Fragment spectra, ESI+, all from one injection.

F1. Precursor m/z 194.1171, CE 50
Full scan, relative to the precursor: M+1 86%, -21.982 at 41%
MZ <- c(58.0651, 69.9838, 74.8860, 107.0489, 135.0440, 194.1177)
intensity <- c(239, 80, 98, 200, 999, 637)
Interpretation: Losses from the precursor: C3H9N to 135.0440. Small ions: 107.0489 C7H7O+, 58.0651 C3H8N+. RT 14.0 min.

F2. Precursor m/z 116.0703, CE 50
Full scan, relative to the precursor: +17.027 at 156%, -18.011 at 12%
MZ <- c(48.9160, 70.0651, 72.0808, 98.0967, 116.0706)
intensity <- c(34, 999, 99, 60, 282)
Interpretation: Ion C5H10NO2+, likely [M+H]+ of C5H9NO2; structure open. RT 14.0 min.
Chance of each structure for C5H9NO2 [M+H]+: Proline, O=C(O)C1CCCN1: 0.37 | Allylglycine, C=CCC(N)C(=O)O: 0.03 | not listed: 0.60
Peaks: 70.0651: C4H8N+ | 72.0808: C4H10N+ | 116.0706: precursor

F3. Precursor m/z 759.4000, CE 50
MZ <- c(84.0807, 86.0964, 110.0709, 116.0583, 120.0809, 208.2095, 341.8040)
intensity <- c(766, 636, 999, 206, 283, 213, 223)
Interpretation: Small ions: 120.0809 C8H10N+, 110.0709 C5H8N3+, 86.0964 C5H12N+, 84.0807 C5H10N+. The spectrum may be mixed. RT 14.0 min.

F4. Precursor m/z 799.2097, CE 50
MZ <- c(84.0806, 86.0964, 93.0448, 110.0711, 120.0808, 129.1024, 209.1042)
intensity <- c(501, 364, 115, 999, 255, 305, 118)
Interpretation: Small ions: 129.1024 C6H13N2O+, 120.0808 C8H10N+, 110.0711 C5H8N3+, 93.0448 C5H5N2+, 86.0964 C5H12N+, 84.0806 C5H10N+. The spectrum may be mixed. RT 14.0 min.

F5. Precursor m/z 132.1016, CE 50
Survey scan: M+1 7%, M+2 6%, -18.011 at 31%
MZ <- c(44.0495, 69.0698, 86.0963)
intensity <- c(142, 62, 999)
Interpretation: Likely Leucine, CC(C)CC(N)C(=O)O or a close isomer (C6H13NO2, [M+H]+). RT 14.0 min.
Chance of each structure for C6H13NO2 [M+H]+: Leucine, CC(C)CC(N)C(=O)O: 0.82 | not listed: 0.18
Peaks: 44.0495: C2H6N+ | 69.0698: C5H9+ | 86.0963: C5H12N+

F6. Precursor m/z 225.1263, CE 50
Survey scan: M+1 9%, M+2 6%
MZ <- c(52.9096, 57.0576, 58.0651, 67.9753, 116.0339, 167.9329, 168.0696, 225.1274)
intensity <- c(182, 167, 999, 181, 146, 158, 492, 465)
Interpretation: Composition C8H21N2O3S+; not identified further. This scan alone may not settle the call. RT 14.0 min.
Peaks: 58.0651: C3H8N+ | 116.0339: C4H6NO3+ | 168.0696: C5H14NO3S+ | 225.1274: precursor

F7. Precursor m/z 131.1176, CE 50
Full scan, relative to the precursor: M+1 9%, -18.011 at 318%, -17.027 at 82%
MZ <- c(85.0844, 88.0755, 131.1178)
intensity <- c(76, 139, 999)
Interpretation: Ion C6H15N2O+, likely [M+H]+ of C6H14N2O; structure open. This scan alone may not settle the call. RT 14.0 min.
Peaks: 88.0755: C4H10NO+ | 131.1178: precursor

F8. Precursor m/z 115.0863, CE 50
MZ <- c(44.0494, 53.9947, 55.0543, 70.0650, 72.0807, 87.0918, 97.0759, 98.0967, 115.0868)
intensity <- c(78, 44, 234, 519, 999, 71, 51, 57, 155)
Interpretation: Ion C5H11N2O+, likely [M+H]+ of C5H10N2O; structure open. The spectrum may be mixed. RT 14.0 min.
Peaks: 44.0494: C2H6N+ | 55.0543: C4H7+ | 70.0650: C4H8N+ | 72.0807: C4H10N+ | 87.0918: C4H11N2+ | 97.0759: C5H9N2+ | 115.0868: precursor

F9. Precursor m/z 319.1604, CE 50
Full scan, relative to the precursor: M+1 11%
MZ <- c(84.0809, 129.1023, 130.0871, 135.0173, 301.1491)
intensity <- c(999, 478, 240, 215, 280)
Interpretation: Tentative composition C12H23N4O6+. Likely class: Carboxylic acids and derivatives. RT 14.0 min.
Chance of each structure for C12H22N4O6 [M+H]+: aspartylglycyllysine, NCCCCC(NC(=O)CNC(=O)C(N)CC(=O)O)C(=O)O: 0.28 | glycylaspartyllysine, NCCCCC(NC(=O)C(CC(=O)O)NC(=O)CN)C(=O)O: 0.05 | Gly-Lys-Asp, NCCCCC(NC(=O)CN)C(=O)NC(CC(=O)O)C(=O)O: 0.05 | Lys-Gly-Asp, NCCCCC(N)C(=O)NCC(=O)NC(CC(=O)O)C(=O)O: 0.04 | not listed: 0.58
Peaks: 84.0809: C5H10N+ | 129.1023: C6H13N2O+ | 130.0871: C6H12NO2+

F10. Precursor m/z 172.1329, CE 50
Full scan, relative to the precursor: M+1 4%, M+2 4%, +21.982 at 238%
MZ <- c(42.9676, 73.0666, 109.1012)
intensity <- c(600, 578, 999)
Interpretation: Composition C9H18NO2+; not identified further. RT 14.0 min.

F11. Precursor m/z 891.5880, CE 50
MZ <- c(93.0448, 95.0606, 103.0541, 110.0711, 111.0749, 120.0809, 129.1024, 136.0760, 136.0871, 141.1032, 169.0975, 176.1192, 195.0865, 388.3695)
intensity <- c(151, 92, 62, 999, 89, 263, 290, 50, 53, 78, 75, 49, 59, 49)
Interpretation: Small ions: 136.0871 C7H10N3+, 136.0760 C8H10NO+, 129.1024 C6H13N2O+, 120.0809 C8H10N+, 110.0711 C5H8N3+, 103.0541 C8H7+, 95.0606 C5H7N2+, 93.0448 C5H5N2+. The spectrum may be mixed. RT 14.0 min.

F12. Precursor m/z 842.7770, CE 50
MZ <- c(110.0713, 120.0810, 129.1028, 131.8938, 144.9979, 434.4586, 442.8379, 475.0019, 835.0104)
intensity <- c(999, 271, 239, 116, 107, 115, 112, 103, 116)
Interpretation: Small ions: 120.0810 C8H10N+, 110.0713 C5H8N3+. The spectrum may be mixed. RT 14.0 min.

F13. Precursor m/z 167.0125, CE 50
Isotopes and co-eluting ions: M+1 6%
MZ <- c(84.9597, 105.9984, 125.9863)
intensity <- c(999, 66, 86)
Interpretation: Reads as calcium adduct ion (CaC5H7N2O2+). This scan alone may not settle the call. RT 14.0 min.

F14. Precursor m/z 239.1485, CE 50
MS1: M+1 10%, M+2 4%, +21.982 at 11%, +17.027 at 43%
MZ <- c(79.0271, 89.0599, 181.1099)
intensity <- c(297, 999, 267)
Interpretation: [M+H]+ of C10H22O6; best candidate, uncertain: pentaethylene glycol, OCCOCCOCCOCCOCCO. RT 14.0 min.
Chance of each structure for C10H22O6 [M+H]+: pentaethylene glycol, OCCOCCOCCOCCOCCO: 0.52 | not listed: 0.48
Peaks: 89.0599: C4H9O2+

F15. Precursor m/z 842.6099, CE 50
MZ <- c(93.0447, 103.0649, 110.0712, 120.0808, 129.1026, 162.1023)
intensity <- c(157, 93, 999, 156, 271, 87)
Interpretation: Small ions: 162.1023 C9H12N3+, 129.1026 C6H13N2O+, 120.0808 C8H10N+, 110.0712 C5H8N3+, 93.0447 C5H5N2+. The spectrum may be mixed. RT 14.0 min.

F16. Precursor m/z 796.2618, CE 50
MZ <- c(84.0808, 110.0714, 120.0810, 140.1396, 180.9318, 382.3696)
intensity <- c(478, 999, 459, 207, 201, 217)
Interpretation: Small ions: 120.0810 C8H10N+, 110.0714 C5H8N3+, 84.0808 C5H10N+. The spectrum may be mixed. RT 14.0 min.

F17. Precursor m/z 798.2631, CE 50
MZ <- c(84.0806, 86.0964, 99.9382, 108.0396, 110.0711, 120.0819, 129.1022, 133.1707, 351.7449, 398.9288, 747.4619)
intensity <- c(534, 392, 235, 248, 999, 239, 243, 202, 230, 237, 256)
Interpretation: Small ions: 129.1022 C6H13N2O+, 110.0711 C5H8N3+, 86.0964 C5H12N+, 84.0806 C5H10N+. The spectrum may be mixed. RT 14.0 min.

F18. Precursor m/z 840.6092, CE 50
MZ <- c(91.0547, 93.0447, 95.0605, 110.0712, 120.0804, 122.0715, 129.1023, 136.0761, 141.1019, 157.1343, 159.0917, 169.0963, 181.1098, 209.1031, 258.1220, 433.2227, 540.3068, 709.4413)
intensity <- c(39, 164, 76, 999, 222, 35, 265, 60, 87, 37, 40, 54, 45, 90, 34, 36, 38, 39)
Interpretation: Small ions: 141.1019 C7H13N2O+, 129.1023 C6H13N2O+, 120.0804 C8H10N+, 110.0712 C5H8N3+, 95.0605 C5H7N2+, 93.0447 C5H5N2+. The spectrum may be mixed. RT 14.0 min.

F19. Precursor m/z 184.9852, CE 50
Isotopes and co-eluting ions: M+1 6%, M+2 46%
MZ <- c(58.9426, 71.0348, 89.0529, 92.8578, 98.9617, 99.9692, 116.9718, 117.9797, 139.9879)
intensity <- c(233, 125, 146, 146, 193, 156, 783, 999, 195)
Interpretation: Reads as inorganic or metal-containing ion. RT 14.0 min.

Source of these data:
Source: Homo sapiens (uninfected)
Instrument: Thermo Orbitrap Exploris 240
Health: uninfected
Time: 8 h
Material: red blood cells
Treatment: vehicle (DMSO)
Run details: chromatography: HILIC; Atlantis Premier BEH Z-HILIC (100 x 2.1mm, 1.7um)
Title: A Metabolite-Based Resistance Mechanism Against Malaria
